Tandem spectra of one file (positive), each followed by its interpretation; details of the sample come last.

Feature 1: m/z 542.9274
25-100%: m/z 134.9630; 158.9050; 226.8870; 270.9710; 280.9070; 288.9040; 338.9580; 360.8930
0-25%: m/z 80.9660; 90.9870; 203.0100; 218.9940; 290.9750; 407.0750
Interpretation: Likely inorganic or metal-containing ion. Observed at 7.0 min.

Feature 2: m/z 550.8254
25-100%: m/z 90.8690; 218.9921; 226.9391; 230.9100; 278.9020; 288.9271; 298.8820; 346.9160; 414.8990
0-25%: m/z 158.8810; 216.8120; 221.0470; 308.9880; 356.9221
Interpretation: Likely inorganic or metal-containing ion. Observed at 6.9 min.

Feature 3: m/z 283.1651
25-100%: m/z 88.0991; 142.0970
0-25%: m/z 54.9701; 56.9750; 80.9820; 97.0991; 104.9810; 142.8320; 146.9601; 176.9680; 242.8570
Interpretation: Best ion formula, uncertain: C14H23N2O4+. A better scan would help confirm this. Much of the strong signal is not assigned to this ion. Observed at 6.9 min.

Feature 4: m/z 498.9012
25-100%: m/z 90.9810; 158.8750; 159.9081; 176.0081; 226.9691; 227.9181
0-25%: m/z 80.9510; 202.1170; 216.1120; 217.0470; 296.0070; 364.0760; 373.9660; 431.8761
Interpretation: Likely inorganic or metal-containing ion. Observed at 7.0 min.

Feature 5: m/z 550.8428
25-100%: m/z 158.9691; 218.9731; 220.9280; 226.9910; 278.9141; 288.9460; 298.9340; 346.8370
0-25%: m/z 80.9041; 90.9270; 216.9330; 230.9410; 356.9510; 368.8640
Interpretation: Likely inorganic or metal-containing ion. Observed at 6.9 min.

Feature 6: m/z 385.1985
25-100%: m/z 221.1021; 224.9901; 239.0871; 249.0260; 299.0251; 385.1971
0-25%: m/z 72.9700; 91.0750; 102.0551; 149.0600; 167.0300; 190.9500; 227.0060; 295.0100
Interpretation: Not annotated. Observed at 7.1 min.

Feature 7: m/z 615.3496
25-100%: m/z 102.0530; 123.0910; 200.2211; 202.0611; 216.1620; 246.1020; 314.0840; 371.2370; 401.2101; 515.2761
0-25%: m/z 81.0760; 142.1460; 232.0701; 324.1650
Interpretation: No confident match or formula. Observed at 7.0 min.

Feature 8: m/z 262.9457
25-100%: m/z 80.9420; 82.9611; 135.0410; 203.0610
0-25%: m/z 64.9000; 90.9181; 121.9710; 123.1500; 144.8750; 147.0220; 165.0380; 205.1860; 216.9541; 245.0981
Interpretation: Best ion formula, uncertain: C11H6Cl2NaS+. A better scan would help confirm this. Much of the strong signal is not assigned to this ion. Observed at 6.9 min.

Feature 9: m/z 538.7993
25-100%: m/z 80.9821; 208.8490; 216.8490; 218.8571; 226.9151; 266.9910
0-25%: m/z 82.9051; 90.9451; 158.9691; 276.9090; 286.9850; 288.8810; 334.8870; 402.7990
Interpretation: Likely inorganic or metal-containing ion. Observed at 7.0 min.

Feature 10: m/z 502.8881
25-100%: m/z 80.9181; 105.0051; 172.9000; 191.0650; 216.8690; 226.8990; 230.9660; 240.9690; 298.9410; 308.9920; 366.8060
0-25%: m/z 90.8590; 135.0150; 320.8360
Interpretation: Likely inorganic or metal-containing ion. Observed at 6.9 min.

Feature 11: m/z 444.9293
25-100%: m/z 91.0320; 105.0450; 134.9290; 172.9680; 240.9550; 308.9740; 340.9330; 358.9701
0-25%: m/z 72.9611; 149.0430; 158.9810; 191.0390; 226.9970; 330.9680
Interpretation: Likely inorganic or metal-containing ion. Observed at 7.0 min.

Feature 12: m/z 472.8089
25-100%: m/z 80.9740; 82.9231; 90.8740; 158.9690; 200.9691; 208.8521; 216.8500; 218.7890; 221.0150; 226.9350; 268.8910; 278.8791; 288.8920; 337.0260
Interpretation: Likely inorganic or metal-containing ion. Observed at 7.1 min.

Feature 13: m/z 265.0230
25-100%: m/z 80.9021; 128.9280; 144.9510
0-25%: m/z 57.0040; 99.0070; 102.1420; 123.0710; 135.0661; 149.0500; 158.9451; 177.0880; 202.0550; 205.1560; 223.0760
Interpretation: Unknown. Observed at 7.0 min.

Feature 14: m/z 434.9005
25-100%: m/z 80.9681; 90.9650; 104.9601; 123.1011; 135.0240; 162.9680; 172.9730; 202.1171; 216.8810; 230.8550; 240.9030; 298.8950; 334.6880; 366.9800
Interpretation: Likely inorganic or metal-containing ion. Observed at 7.1 min.

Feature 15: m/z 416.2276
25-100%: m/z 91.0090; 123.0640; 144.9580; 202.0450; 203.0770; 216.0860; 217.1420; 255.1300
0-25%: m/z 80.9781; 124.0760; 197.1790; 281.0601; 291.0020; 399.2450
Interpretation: The ion is C20H34NO8+. A better scan would help confirm this. Observed at 6.9 min.

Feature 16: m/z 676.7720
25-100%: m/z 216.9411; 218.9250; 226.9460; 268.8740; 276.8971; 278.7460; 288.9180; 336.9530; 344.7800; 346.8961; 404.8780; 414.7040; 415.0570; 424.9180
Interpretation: Likely inorganic or metal-containing ion. Observed at 7.1 min.

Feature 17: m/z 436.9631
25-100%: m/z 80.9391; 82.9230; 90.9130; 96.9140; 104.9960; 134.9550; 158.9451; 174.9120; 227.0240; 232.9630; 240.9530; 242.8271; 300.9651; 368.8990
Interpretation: Likely inorganic or metal-containing ion. Observed at 7.1 min.

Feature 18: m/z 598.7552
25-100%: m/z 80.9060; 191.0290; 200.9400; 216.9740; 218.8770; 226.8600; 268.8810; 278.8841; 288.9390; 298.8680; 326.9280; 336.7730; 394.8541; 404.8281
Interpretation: Likely inorganic or metal-containing ion. Observed at 6.9 min.

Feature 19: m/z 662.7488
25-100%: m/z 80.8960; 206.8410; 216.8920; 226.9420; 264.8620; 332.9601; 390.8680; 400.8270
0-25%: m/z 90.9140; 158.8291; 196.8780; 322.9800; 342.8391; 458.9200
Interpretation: Likely inorganic or metal-containing ion. Observed at 7.1 min.

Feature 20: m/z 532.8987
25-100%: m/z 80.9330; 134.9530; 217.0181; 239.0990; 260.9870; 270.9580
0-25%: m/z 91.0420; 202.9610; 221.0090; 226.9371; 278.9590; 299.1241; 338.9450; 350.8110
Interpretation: Likely inorganic or metal-containing ion. Observed at 6.9 min.

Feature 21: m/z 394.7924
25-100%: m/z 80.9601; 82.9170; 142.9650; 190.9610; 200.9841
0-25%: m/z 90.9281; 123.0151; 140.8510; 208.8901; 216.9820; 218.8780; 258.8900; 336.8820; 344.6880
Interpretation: Likely inorganic or metal-containing ion. Observed at 6.9 min.

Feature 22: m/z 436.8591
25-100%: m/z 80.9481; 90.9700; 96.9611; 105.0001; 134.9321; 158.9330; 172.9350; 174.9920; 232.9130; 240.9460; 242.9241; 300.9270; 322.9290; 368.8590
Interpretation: Likely inorganic or metal-containing ion. Observed at 7.0 min.

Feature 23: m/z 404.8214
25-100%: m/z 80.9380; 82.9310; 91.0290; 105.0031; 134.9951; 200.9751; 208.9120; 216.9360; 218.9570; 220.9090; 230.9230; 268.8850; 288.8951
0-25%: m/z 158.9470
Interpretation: Likely inorganic or metal-containing ion. Observed at 6.9 min.

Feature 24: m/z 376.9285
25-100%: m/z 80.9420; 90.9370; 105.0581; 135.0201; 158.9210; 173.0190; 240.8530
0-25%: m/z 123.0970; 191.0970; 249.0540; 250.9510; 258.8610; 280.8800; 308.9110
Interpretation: Likely inorganic or metal-containing ion. Observed at 7.1 min.

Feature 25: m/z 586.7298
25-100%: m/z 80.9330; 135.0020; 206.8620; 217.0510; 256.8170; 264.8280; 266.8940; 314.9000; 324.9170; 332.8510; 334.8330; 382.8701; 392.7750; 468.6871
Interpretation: Likely inorganic or metal-containing ion. Observed at 7.0 min.

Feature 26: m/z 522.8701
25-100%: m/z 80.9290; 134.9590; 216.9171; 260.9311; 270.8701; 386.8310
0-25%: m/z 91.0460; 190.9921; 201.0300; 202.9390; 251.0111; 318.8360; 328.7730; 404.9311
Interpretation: Likely inorganic or metal-containing ion. Observed at 6.9 min.

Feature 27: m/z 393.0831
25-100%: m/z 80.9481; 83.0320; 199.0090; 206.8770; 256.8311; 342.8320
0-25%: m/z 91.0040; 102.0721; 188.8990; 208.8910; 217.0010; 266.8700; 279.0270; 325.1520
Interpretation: Likely inorganic or metal-containing ion. A better scan would help confirm this. Observed at 7.0 min.

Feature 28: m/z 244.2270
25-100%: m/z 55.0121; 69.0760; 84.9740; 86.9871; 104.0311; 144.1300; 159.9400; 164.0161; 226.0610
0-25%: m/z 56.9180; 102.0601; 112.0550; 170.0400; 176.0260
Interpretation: Best ion formula, uncertain: C14H30NO2+. Much of the strong signal is not assigned to this ion. Observed at 7.0 min.

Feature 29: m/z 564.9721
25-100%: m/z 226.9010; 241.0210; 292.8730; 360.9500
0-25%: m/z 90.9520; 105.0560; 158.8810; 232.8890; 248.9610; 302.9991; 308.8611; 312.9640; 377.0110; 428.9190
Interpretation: Likely inorganic or metal-containing ion. Observed at 6.9 min.

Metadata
Organism: Homo sapiens
Mass spectrometer: Orbitrap Eclipse
Study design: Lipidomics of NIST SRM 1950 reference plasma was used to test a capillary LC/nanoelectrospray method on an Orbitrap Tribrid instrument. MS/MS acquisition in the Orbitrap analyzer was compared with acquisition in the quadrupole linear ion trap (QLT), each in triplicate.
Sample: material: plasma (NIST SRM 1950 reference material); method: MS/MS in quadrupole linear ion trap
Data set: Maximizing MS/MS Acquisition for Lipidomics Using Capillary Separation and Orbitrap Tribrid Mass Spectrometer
